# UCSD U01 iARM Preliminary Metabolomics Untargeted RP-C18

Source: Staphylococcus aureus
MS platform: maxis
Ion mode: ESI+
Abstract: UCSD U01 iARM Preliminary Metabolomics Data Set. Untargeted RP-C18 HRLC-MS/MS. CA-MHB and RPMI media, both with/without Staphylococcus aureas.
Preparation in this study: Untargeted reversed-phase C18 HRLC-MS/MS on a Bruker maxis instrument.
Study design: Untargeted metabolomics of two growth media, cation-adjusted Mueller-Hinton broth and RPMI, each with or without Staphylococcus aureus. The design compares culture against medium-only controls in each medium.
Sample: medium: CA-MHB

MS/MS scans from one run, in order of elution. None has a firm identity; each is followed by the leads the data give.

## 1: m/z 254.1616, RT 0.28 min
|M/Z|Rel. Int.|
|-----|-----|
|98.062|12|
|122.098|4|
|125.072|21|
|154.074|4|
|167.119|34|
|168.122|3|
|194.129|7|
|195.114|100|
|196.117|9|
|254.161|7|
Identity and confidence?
[M+H]+ of C11H19N5O2; a weak lead is Verpacamide A, NC(N)=NCCCC1NC(=O)C2CCCN2C1=O or something close to it.
Annotated peaks: m/z 254.161 precursor; m/z 195.114 C10H15N2O2+ loss of CH5N3; m/z 194.129 C10H16N3O+ loss of CH4N2O; m/z 167.119 C9H15N2O+ loss of C2H5N3O; m/z 125.072 C6H9N2O+; m/z 98.062 C5H8NO+
Chance of each structure for C11H19N5O2 [M+H]+: Verpacamide A, NC(N)=NCCCC1NC(=O)C2CCCN2C1=O: 0.68; other: 0.32

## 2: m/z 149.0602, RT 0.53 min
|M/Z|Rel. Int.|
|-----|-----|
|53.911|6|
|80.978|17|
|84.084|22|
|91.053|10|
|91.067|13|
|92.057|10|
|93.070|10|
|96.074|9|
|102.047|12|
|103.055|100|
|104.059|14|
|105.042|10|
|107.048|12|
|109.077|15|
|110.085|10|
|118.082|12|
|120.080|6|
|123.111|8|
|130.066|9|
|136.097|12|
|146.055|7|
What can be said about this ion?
C9H9O2+; most likely C9H8O2 as [M+H]+. No structure assigned.
Annotated peaks: m/z 107.048 C7H7O+ loss of C2H2O; m/z 103.055 C8H7+ loss of CH2O2; m/z 93.070 C7H9+ loss of C2O2; m/z 91.053 C7H7+ loss of C2H2O2

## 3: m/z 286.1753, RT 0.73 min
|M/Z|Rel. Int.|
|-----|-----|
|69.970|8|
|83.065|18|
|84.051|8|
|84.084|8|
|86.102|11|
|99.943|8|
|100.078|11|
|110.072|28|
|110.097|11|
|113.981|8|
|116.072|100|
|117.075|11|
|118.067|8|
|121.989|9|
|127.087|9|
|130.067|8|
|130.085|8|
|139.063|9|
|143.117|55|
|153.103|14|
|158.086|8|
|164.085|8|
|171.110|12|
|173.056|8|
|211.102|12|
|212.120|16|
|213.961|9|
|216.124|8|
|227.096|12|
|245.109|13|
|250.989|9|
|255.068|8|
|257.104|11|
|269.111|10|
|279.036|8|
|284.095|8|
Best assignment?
C13H24N3O4+; most likely C13H23N3O4 as [M+H]+. No structure assigned. Class: Carboxylic acids and derivatives.
Annotated peaks: m/z 216.124 C10H18NO4+ loss of C3H6N2; m/z 173.056 C6H9N2O4+; m/z 153.103 C8H13N2O+; m/z 143.117 C7H15N2O+; m/z 130.067 C9H8N+; m/z 127.087 C6H11N2O+; m/z 118.067 C8H8N+; m/z 116.072 C5H10NO2+; m/z 113.981 C3NO4+; m/z 110.097 C7H12N+; m/z 110.072 C5H8N3+; m/z 100.078 C5H10NO+
Chance of each structure for C13H23N3O4 [M+H]+: CC(C)CC(N)C(=O)NCC(=O)N1CCCC1C(=O)O: 0.14; Gly-Leu-Pro, CC(C)CC(NC(=O)CN)C(=O)N1CCCC1C(=O)O: 0.14; Gly-Ile-Pro, CCC(C)C(NC(=O)CN)C(=O)N1CCCC1C(=O)O: 0.11; Ala-Val-Pro, CC(N)C(=O)NC(C(=O)N1CCCC1C(=O)O)C(C)C: 0.10; Ile-Gly-Pro, CCC(C)C(N)C(=O)NCC(=O)N1CCCC1C(=O)O: 0.09; other: 0.42

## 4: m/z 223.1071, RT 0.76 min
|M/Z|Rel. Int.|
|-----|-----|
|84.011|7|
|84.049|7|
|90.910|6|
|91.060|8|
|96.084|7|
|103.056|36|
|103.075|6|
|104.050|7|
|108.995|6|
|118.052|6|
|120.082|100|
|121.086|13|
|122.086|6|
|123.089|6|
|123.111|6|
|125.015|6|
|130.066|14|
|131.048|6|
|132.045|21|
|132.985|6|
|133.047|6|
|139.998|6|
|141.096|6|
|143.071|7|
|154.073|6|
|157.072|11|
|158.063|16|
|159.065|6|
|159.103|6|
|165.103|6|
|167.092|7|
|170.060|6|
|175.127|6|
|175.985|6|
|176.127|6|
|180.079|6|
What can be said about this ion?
Best ion formula, uncertain: C11H15N2O3+.
Annotated peaks: m/z 170.060 C11H8NO+ loss of 2 H2O + NH3; m/z 165.103 C9H13N2O+ loss of C2H2O2; m/z 143.071 C7H11O3+ loss of C4H4N2; m/z 132.045 C8H6NO+ loss of C3H9NO2; m/z 131.048 C9H7O+ loss of C2H8N2O2; m/z 130.066 C9H8N+ loss of C2H7NO3; m/z 120.082 C8H10N+; m/z 118.052 C4H8NO3+; m/z 104.050 C7H6N+; m/z 103.075 C5H11O2+; m/z 103.056 C8H7+

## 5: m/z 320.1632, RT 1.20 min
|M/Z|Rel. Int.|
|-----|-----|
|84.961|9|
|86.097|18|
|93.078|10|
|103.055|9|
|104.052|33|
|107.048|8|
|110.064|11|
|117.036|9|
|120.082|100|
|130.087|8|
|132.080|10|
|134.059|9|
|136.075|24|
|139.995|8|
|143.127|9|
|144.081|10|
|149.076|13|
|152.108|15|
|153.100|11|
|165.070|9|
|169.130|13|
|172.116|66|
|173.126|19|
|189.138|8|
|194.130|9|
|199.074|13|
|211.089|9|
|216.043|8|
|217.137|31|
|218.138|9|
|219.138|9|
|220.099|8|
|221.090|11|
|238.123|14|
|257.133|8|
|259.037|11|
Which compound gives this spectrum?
Small ions: 86.097 C5H12N+. Commonly read as 86.097 (leucine or isoleucine immonium), though other structures fit. Candidate ion formulas, none certain: C13H26N3O4S+ 0.08. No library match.

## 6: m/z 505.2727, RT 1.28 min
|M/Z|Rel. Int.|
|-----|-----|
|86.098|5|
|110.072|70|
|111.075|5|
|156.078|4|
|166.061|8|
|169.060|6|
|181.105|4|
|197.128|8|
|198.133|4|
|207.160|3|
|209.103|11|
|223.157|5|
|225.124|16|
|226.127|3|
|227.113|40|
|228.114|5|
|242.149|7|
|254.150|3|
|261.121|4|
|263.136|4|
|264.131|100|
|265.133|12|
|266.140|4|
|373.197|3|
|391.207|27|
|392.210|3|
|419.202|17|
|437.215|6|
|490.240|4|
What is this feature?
C22H38N6NaO6+; most likely C11H19N3O3 as [2M+Na]+. No structure assigned. Class: Carboxylic acids and derivatives. This ion alone may not settle the call.
Annotated peaks: m/z 198.133 C6H17N5NaO+; m/z 110.072 C5H8N3+; m/z 86.098 C5H12N+

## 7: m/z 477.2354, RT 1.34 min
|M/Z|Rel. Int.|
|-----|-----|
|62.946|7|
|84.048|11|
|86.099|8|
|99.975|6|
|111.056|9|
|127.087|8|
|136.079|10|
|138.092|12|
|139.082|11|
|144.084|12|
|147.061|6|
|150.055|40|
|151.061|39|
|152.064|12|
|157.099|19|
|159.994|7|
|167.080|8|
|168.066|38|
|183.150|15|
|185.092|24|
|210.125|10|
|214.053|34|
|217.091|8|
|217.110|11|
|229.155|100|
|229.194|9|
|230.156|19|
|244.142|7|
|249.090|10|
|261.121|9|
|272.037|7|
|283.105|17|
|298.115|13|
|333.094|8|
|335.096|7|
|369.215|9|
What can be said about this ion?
C20H37N4O7S+; most likely C20H36N4O7S as [M+H]+. No structure assigned. A better scan would help confirm this.
Annotated peaks: m/z 335.096 C12H19N2O7S+; m/z 283.105 C11H15N4O5+; m/z 229.155 C11H21N2O3+; m/z 217.091 C10H17O3S+; m/z 210.125 C10H16N3O2+; m/z 185.092 C8H13N2O3+; m/z 183.150 C10H19N2O+; m/z 168.066 C8H10NO3+; m/z 157.099 C7H13N2O2+; m/z 150.055 C8H8NO2+; m/z 147.061 C5H11N2OS+; m/z 144.084 C7H14NS+; m/z 138.092 C8H12NO+; m/z 136.079 C5H14NOS+; m/z 127.087 C6H11N2O+; m/z 111.056 C5H7N2O+

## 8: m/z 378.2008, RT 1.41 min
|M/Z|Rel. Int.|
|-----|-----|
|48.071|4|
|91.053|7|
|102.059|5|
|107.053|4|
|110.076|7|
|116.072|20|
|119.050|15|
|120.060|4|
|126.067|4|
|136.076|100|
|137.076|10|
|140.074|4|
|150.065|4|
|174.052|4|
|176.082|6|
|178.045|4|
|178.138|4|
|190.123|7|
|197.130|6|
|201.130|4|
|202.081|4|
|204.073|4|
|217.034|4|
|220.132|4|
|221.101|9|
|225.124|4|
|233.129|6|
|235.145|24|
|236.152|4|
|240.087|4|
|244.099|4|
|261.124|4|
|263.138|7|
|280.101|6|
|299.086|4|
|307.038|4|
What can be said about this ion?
[M+H]+ of C19H27N3O5; probably Tyr-Val-Pro, CC(C)C(NC(=O)C(N)Cc1ccc(O)cc1)C(=O)N1CCCC1C(=O)O or a near isomer.
Annotated peaks: m/z 263.138 C14H19N2O3+; m/z 244.099 C14H14NO3+; m/z 236.152 C10H22NO5+; m/z 235.145 C13H19N2O2+; m/z 233.129 C13H17N2O2+; m/z 225.124 C11H17N2O3+; m/z 197.130 C10H17N2O2+; m/z 190.123 C12H16NO+; m/z 176.082 C9H10N3O+; m/z 136.076 C8H10NO+; m/z 126.067 C5H8N3O+; m/z 119.050 C8H7O+; m/z 116.072 C5H10NO2+; m/z 91.053 C7H7+
Chance of each structure for C19H27N3O5 [M+H]+: Tyr-Val-Pro, CC(C)C(NC(=O)C(N)Cc1ccc(O)cc1)C(=O)N1CCCC1C(=O)O: 0.74; other: 0.26

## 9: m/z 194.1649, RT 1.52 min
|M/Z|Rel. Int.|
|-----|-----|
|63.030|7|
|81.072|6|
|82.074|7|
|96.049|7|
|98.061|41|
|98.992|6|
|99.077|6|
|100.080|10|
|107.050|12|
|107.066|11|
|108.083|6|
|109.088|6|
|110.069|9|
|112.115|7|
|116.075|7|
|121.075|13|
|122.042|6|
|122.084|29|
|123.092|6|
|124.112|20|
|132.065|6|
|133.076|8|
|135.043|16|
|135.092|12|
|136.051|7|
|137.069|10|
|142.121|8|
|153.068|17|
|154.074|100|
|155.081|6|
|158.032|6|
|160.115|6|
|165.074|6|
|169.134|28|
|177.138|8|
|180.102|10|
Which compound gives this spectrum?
Best ion formula, uncertain: C11H20N3+. This spectrum alone may not be enough to confirm it. Some main peaks are unassigned, so the spectrum may be mixed.

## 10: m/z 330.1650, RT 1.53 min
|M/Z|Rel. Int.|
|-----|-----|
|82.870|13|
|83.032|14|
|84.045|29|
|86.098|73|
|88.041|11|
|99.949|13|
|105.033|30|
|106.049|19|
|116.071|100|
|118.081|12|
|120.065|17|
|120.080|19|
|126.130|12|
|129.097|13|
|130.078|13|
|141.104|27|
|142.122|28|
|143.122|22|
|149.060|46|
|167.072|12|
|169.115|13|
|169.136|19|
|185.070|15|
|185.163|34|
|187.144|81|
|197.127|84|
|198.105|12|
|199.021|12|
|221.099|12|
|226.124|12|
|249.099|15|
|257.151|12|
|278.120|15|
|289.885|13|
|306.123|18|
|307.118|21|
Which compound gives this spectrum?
Small ions: 120.065 C4H10NO3+, 116.071 C5H10NO2+, 106.049 C3H8NO3+, 88.041 C3H6NO2+, 86.098 C5H12N+. Commonly read as 86.098 (leucine or isoleucine immonium), though other structures fit. Candidate ion formulas, none certain: C14H24N3O6+ 0.11. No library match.

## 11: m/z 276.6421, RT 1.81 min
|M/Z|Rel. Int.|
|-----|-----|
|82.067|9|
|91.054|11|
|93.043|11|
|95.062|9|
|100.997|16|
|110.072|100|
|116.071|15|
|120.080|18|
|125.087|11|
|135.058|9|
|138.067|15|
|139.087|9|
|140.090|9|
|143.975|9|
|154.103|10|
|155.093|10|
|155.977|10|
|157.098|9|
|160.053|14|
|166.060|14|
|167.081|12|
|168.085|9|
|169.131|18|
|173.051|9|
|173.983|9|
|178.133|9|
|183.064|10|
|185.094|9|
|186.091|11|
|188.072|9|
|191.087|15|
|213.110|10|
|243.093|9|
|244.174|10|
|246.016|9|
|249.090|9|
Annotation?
No formula scored well. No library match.

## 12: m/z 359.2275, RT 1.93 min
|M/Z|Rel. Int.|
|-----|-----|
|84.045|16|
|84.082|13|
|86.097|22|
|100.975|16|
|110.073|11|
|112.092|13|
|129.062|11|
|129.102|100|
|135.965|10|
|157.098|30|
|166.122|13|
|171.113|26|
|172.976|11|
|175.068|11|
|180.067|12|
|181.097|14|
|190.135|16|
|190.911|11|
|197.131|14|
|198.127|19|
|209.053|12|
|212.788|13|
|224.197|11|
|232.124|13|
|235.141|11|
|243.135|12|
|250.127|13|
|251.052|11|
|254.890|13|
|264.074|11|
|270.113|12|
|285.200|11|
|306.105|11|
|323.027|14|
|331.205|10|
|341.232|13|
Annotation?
Small ions: 86.097 C5H12N+, 84.082 C5H10N+, 84.045 C4H6NO+. Commonly read as 86.097 (leucine or isoleucine immonium), 84.045 (glutamate or glutamine fragment), though other structures fit. No formula scored well. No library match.

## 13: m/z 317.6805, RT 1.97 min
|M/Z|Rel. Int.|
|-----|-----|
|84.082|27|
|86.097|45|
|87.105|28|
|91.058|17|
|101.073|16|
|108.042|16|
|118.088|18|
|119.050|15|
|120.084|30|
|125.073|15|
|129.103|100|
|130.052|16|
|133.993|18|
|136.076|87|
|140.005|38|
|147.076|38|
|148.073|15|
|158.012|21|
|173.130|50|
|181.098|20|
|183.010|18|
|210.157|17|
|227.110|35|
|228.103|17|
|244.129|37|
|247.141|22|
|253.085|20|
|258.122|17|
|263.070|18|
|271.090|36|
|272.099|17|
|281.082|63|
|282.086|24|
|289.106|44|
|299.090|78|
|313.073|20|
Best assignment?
Small ions: 101.073 C4H9N2O+, 86.097 C5H12N+, 84.082 C5H10N+. Commonly read as 86.097 (leucine or isoleucine immonium), 84.082 (lysine or pipecolate immonium), though other structures fit. No formula scored well. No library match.

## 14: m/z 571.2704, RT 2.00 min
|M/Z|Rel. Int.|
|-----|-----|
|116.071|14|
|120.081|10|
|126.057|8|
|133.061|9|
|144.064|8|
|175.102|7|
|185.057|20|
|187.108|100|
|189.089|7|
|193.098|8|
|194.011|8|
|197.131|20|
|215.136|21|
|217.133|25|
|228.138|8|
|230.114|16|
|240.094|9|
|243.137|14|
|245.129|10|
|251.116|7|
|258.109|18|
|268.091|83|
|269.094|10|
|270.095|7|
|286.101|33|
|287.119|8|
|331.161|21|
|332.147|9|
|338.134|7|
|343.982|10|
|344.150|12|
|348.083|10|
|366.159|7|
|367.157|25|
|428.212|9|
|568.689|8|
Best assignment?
Small ions: 126.057 C6H8NO2+, 116.071 C5H10NO2+. No formula scored well. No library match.

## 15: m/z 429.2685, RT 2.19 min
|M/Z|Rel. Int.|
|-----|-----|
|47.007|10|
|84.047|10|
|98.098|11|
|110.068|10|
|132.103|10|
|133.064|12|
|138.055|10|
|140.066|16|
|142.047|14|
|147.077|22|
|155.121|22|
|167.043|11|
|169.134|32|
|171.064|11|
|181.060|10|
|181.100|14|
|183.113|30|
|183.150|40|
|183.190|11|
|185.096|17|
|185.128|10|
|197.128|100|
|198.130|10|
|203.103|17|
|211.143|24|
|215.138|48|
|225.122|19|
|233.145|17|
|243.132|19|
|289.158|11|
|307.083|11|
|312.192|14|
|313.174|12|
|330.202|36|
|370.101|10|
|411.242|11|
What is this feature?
Small ions: 98.098 C6H12N+. No formula scored well. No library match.

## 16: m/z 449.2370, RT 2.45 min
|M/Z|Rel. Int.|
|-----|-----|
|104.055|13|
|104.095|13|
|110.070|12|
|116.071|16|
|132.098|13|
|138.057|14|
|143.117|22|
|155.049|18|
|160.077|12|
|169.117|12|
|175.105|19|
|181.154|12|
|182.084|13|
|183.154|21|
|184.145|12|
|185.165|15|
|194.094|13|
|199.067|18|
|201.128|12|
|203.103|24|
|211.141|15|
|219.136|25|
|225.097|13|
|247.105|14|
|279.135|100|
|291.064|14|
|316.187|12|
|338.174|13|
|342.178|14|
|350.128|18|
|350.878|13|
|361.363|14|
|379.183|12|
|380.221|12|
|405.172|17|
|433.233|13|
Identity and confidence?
Small ions: 116.071 C5H10NO2+. No formula scored well. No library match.
